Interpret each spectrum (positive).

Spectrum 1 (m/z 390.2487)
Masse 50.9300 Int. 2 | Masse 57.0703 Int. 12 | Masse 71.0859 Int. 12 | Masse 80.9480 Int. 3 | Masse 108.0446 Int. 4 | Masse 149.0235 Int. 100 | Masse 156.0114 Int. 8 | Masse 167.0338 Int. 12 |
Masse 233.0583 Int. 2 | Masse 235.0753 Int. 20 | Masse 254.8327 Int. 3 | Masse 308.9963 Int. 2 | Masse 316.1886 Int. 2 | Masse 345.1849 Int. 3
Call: Best ion formula, uncertain: C19H36NO7+. A better scan would help confirm this. tR 3.7 min.
Annotated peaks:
167.0338 = C8H7O4+
149.0235 = C8H5O3+
71.0859 = C5H11+
57.0703 = C4H9+

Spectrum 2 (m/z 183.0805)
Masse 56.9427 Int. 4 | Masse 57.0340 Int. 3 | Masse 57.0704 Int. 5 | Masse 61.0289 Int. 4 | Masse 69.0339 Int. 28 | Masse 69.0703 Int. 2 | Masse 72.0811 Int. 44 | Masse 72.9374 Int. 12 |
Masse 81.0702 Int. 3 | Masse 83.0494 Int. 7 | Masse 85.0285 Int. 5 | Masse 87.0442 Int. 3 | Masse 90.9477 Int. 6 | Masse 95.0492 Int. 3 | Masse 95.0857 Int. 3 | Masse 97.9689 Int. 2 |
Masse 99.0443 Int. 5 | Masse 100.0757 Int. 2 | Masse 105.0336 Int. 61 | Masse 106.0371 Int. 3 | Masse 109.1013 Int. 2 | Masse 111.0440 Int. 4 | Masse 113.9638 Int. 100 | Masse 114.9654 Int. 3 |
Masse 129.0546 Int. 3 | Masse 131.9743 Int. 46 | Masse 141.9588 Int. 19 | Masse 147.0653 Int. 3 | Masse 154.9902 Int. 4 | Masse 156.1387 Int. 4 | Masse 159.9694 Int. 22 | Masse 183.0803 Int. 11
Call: Ion formula C13H11O+; adduct and structure open. Some main peaks are unassigned, so the spectrum may be mixed. tR 3.8 min.

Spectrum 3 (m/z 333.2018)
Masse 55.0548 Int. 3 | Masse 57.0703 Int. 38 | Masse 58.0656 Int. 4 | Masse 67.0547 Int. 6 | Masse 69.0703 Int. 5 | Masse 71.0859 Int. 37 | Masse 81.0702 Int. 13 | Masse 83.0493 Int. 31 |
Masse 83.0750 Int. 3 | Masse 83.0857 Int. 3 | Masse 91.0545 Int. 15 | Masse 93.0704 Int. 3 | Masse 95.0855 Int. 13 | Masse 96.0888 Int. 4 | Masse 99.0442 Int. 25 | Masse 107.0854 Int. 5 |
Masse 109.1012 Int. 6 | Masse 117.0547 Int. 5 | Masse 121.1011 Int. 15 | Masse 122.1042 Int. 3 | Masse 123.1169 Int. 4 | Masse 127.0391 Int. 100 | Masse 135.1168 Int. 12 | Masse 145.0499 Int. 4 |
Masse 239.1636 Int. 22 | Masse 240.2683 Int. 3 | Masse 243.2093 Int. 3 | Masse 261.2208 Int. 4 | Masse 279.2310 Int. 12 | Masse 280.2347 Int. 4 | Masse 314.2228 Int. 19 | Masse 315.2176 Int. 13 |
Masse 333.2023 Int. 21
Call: Likely formula C18H30O4 ([M+Na]+, ion C18H30NaO4+). A better scan would help confirm this. tR 3.9 min.
Annotated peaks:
333.2023 = precursor
239.1636 = C14H23O3+
135.1168 = C10H15+
127.0391 = C6H7O3+
121.1011 = C9H13+
117.0547 = C5H9O3+
109.1012 = C8H13+
107.0854 = C8H11+
99.0442 = C5H7O2+
95.0855 = C7H11+
91.0545 = C7H7+
83.0493 = C5H7O+
81.0702 = C6H9+
71.0859 = C5H11+
69.0703 = C5H9+
67.0547 = C5H7+
57.0703 = C4H9+

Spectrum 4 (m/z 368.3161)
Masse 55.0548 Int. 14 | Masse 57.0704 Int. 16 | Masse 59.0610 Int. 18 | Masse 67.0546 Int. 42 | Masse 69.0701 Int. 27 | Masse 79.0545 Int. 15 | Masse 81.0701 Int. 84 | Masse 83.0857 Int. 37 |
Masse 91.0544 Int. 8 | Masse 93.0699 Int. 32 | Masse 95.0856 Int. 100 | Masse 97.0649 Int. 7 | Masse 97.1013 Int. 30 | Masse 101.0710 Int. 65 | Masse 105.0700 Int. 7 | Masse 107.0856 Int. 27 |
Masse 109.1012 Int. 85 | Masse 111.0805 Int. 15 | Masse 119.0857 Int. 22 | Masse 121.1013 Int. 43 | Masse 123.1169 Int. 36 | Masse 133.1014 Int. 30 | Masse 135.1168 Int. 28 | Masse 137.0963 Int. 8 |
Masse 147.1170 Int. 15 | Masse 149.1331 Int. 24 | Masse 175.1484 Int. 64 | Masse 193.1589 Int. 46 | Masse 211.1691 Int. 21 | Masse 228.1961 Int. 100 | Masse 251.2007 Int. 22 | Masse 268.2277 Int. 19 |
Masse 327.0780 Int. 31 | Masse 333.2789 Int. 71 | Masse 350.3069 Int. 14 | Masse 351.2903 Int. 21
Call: A weak lead: FA 20:1 amide of glycine, C22H41NO3, [M+H]+. tR 4.3 min.
Annotated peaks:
351.2903 = C22H39O3+
350.3069 = C22H40NO2+
333.2789 = C22H37O2+
268.2277 = C16H30NO2+
251.2007 = C16H27O2+
228.1961 = C13H26NO2+
211.1691 = C13H23O2+
193.1589 = C13H21O+
175.1484 = C13H19+
149.1331 = C11H17+
147.1170 = C11H15+
137.0963 = C9H13O+
135.1168 = C10H15+
133.1014 = C10H13+
123.1169 = C9H15+
121.1013 = C9H13+
119.0857 = C9H11+
111.0805 = C7H11O+
109.1012 = C8H13+
107.0856 = C8H11+
105.0700 = C8H9+
97.1013 = C7H13+
97.0649 = C6H9O+
95.0856 = C7H11+
93.0699 = C7H9+
91.0544 = C7H7+
83.0857 = C6H11+
81.0701 = C6H9+
79.0545 = C6H7+
69.0701 = C5H9+
67.0546 = C5H7+
57.0704 = C4H9+
55.0548 = C4H7+

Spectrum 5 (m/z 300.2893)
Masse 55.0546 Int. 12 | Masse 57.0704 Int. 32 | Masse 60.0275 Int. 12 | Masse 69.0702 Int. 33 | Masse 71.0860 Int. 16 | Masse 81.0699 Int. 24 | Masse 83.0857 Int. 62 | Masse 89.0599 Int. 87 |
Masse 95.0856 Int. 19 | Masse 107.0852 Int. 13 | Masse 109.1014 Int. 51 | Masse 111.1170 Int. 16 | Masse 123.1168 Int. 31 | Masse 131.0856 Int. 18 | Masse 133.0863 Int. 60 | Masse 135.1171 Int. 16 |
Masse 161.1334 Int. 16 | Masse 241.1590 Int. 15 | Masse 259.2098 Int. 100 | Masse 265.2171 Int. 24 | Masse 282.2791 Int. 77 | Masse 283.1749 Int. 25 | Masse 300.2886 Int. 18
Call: Ion formula C18H38NO2+; adduct and structure open. tR 4.4 min.
Annotated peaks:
300.2886 = precursor
282.2791 = C18H36NO+
161.1334 = C12H17+
135.1171 = C10H15+
123.1168 = C9H15+
111.1170 = C8H15+
109.1014 = C8H13+
107.0852 = C8H11+
95.0856 = C7H11+
83.0857 = C6H11+
81.0699 = C6H9+
71.0860 = C5H11+
69.0702 = C5H9+
57.0704 = C4H9+
55.0546 = C4H7+

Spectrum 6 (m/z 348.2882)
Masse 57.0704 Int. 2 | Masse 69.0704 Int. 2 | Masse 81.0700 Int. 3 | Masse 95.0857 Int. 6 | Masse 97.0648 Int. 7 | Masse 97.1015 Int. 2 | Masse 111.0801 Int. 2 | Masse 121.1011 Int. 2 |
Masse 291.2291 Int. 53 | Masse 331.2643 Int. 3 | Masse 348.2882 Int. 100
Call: Fragments with one fitting formula: 95.0857 C7H11+, 81.0700 C6H9+. tR 4.5 min.

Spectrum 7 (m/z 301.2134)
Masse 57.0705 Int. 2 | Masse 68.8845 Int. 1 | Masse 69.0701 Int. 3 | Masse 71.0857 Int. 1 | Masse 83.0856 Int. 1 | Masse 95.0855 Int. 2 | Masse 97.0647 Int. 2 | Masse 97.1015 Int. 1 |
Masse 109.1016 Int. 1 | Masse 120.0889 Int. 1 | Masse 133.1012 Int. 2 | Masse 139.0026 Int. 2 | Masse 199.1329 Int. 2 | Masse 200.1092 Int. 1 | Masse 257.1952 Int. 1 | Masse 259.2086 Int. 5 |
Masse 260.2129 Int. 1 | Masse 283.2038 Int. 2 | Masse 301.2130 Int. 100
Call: Best ion formula, uncertain: C18H30NaO2+. This ion alone may not settle the call. tR 4.5 min.
Annotated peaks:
301.2130 = precursor
283.2038 = C18H28NaO+
133.1012 = C10H13+
109.1016 = C8H13+
97.1015 = C7H13+
97.0647 = C6H9O+
95.0855 = C7H11+
83.0856 = C6H11+
71.0857 = C5H11+
69.0701 = C5H9+
57.0705 = C4H9+

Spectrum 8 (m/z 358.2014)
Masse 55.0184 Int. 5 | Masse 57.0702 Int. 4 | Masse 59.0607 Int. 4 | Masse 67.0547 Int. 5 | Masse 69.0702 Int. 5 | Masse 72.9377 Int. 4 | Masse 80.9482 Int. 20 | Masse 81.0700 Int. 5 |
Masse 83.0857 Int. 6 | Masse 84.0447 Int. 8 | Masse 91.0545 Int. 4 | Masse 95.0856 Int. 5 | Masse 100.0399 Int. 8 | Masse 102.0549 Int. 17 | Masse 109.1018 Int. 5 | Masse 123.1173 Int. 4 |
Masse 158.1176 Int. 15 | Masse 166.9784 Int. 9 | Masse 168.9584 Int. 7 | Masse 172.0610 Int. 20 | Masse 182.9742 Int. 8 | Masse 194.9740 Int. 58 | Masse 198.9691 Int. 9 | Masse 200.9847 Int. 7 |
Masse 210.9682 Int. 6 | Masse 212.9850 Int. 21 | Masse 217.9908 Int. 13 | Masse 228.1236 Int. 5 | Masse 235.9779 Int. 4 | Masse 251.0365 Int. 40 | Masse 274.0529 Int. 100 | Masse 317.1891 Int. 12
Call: Best ion formula, uncertain: C21H28NO4+. Some main peaks are unassigned, so the spectrum may be mixed. tR 4.6 min.

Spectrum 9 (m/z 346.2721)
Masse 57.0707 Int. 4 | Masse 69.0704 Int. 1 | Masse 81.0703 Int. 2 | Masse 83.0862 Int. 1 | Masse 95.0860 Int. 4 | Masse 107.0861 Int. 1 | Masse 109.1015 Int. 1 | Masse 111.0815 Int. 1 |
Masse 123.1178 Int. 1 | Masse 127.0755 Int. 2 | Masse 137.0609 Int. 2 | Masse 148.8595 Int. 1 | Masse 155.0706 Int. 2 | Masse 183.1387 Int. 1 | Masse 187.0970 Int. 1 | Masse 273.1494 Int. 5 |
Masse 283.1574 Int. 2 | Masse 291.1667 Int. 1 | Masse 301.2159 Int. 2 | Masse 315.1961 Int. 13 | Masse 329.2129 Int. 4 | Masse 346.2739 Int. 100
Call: Best ion formula, uncertain: C22H36NO2+. A better scan would help confirm this. tR 4.7 min.

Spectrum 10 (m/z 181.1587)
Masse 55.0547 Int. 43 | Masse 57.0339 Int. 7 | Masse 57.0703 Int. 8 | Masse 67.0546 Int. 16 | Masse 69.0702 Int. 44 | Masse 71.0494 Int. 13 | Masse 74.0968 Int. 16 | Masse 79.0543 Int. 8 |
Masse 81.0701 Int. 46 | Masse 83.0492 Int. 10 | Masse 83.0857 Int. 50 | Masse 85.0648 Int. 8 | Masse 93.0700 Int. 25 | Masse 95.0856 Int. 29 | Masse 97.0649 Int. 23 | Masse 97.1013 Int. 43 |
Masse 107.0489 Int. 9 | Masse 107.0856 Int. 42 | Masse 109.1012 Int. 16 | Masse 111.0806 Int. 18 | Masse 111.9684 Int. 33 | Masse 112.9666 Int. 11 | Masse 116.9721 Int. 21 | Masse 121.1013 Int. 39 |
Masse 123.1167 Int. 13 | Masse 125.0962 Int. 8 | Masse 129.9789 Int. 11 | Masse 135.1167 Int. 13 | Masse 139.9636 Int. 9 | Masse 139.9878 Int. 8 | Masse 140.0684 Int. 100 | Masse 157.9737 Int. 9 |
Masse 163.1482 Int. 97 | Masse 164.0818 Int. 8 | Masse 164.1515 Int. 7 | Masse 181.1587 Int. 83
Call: Ion formula C12H21O+; adduct and structure open. tR 4.7 min.
Annotated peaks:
181.1587 = precursor
163.1482 = C12H19+
135.1167 = C10H15+
125.0962 = C8H13O+
123.1167 = C9H15+
121.1013 = C9H13+
111.0806 = C7H11O+
109.1012 = C8H13+
107.0856 = C8H11+
97.1013 = C7H13+
97.0649 = C6H9O+
95.0856 = C7H11+
93.0700 = C7H9+
85.0648 = C5H9O+
83.0857 = C6H11+
83.0492 = C5H7O+
81.0701 = C6H9+
79.0543 = C6H7+
71.0494 = C4H7O+
69.0702 = C5H9+
67.0546 = C5H7+
57.0703 = C4H9+
57.0339 = C3H5O+
55.0547 = C4H7+

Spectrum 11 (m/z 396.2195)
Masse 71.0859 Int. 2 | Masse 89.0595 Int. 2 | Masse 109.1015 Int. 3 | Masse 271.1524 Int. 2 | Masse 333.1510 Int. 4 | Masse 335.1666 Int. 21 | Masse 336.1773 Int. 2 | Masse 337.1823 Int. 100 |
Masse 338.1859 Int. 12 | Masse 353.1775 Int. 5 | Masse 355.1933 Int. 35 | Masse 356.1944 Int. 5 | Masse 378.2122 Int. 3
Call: Ranked ion formulas (unconfirmed): C21H34NO4S+ (84% of fragment height). The first would be C21H33NO4S as [M+H]+. Under C21H34NO4S+: peaks explained: 355.1933 C19H31O4S+, 353.1775 C19H29O4S+, 337.1823 C19H29O3S+, 335.1666 C19H27O3S+, 333.1510 C19H25O3S+. tR 4.8 min.

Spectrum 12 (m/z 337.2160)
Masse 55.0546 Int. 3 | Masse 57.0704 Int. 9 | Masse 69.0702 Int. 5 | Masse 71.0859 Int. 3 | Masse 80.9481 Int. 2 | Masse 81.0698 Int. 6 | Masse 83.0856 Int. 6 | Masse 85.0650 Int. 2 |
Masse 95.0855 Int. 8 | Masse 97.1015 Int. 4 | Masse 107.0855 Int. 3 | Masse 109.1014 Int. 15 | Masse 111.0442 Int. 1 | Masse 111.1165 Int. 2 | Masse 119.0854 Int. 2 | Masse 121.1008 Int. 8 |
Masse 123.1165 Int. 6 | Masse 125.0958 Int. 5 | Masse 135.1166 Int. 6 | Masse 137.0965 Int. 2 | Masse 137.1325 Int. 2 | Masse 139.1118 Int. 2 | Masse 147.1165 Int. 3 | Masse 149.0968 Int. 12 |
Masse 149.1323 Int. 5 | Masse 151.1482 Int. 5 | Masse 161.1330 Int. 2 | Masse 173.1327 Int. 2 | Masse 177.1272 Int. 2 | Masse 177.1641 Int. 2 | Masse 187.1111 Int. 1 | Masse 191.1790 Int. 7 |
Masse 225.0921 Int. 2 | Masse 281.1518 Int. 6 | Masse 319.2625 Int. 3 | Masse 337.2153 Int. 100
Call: Best ion formula, uncertain: C23H29O2+. tR 4.8 min.
Annotated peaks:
337.2153 = precursor
225.0921 = C15H13O2+
191.1790 = C14H23+
187.1111 = C13H15O+
177.1641 = C13H21+
177.1272 = C12H17O+
173.1327 = C13H17+
161.1330 = C12H17+
151.1482 = C11H19+
149.1323 = C11H17+
149.0968 = C10H13O+
147.1165 = C11H15+
139.1118 = C9H15O+
137.1325 = C10H17+
137.0965 = C9H13O+
135.1166 = C10H15+
125.0958 = C8H13O+
123.1165 = C9H15+
121.1008 = C9H13+
119.0854 = C9H11+
111.1165 = C8H15+
111.0442 = C6H7O2+
109.1014 = C8H13+
107.0855 = C8H11+
97.1015 = C7H13+
95.0855 = C7H11+
85.0650 = C5H9O+
83.0856 = C6H11+
81.0698 = C6H9+
71.0859 = C5H11+
69.0702 = C5H9+
57.0704 = C4H9+
55.0546 = C4H7+

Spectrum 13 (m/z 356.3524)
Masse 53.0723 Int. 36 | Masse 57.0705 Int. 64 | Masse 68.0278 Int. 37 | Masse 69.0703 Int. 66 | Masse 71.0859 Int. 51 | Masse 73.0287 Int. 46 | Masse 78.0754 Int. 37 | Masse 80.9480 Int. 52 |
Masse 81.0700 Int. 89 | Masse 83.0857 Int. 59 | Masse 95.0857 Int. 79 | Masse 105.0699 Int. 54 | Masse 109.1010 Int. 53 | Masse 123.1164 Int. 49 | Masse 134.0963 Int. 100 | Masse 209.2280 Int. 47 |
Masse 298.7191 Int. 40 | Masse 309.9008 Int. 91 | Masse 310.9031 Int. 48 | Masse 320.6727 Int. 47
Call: Ion formula C22H46NO2+; adduct and structure open. tR 5.2 min.
Annotated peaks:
123.1164 = C9H15+
109.1010 = C8H13+
105.0699 = C8H9+
95.0857 = C7H11+
83.0857 = C6H11+
81.0700 = C6H9+
73.0287 = C3H5O2+
71.0859 = C5H11+
69.0703 = C5H9+
57.0705 = C4H9+

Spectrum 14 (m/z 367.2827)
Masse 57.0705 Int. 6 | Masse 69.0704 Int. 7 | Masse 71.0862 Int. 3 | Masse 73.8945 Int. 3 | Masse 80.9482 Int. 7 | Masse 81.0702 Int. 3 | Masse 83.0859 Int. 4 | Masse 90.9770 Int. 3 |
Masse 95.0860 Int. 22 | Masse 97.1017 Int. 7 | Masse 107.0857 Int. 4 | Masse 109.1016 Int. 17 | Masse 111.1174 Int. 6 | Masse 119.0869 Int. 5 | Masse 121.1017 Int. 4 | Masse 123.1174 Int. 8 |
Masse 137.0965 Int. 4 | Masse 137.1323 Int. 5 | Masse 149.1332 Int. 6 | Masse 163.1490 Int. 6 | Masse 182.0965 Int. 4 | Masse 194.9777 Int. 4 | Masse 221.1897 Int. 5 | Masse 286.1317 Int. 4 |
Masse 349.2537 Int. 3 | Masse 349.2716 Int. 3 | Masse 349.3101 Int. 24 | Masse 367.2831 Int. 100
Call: Mass differences fit H2O to 349.2716. Fragments with one fitting formula: 163.1490 C12H19+, 149.1332 C11H17+, 137.1323 C10H17+, 137.0965 C9H13O+, 123.1174 C9H15+, 121.1017 C9H13+, 111.1174 C8H15+, 109.1016 C8H13+, 107.0857 C8H11+, 97.1017 C7H13+, 95.0860 C7H11+, 83.0859 C6H11+, 81.0702 C6H9+, 71.0862 C5H11+, 69.0704 C5H9+, 57.0705 C4H9+. tR 5.3 min.

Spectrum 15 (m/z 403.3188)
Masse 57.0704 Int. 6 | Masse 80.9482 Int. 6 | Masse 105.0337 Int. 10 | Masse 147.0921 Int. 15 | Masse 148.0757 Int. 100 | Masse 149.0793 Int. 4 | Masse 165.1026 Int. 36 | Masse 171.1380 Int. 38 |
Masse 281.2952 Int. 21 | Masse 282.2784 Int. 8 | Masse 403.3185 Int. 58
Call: Fragments with one fitting formula: 165.1026 C9H13N2O+, 147.0921 C9H11N2+, 57.0704 C4H9+. Ranked ion formulas (unconfirmed): C21H43N2O5+ (83% of fragment height). tR 5.4 min.

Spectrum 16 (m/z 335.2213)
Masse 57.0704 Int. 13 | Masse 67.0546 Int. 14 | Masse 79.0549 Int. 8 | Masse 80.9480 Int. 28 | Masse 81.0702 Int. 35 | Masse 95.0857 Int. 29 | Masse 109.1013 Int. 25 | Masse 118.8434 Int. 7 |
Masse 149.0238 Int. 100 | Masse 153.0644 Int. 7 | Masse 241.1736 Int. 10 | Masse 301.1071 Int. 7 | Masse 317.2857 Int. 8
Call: Best ion formula, uncertain: C20H31O4+. tR 5.5 min.
Annotated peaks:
149.0238 = C8H5O3+
109.1013 = C8H13+
95.0857 = C7H11+
81.0702 = C6H9+
79.0549 = C6H7+
67.0546 = C5H7+
57.0704 = C4H9+

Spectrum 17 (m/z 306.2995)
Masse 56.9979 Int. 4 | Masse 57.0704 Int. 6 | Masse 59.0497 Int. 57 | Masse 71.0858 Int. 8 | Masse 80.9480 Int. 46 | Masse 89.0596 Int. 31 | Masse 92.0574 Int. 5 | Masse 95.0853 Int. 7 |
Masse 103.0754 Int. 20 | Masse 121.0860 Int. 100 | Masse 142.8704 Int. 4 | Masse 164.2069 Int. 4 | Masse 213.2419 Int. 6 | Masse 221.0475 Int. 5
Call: [M+NH4]+ of C17H36O3; a weak lead is 1-[2-(2-methoxyethoxy)ethoxy]dodecane, CCCCCCCCCCCCOCCOCCOC or something close to it. Class: Organooxygen compounds. tR 5.5 min.
Possible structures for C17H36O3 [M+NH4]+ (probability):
1-[2-(2-methoxyethoxy)ethoxy]dodecane, CCCCCCCCCCCCOCCOCCOC, p=0.51
other, p=0.49
Annotated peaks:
121.0860 = C5H13O3+
103.0754 = C5H11O2+
95.0853 = C7H11+
71.0858 = C5H11+
59.0497 = C3H7O+
57.0704 = C4H9+

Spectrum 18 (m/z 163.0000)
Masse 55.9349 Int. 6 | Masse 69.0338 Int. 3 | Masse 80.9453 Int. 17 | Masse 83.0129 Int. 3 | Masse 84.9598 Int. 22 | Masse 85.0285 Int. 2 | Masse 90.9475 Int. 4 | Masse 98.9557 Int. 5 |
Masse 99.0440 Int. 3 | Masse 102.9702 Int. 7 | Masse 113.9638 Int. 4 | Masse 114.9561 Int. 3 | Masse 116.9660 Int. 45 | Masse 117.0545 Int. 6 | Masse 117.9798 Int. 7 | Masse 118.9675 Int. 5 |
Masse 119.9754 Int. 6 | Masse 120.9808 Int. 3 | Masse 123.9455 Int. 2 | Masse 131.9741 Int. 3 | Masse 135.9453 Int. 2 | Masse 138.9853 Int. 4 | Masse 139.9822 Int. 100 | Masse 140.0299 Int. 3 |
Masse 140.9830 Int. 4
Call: Likely inorganic or metal-containing ion. tR 8.9 min.

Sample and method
Source given for the study: environmental samples
Acquired on: Q Exactive
Preparation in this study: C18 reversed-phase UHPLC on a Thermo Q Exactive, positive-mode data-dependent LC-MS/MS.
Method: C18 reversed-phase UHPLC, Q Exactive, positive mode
Dataset: EMP 500 Metabolomics
Keywords: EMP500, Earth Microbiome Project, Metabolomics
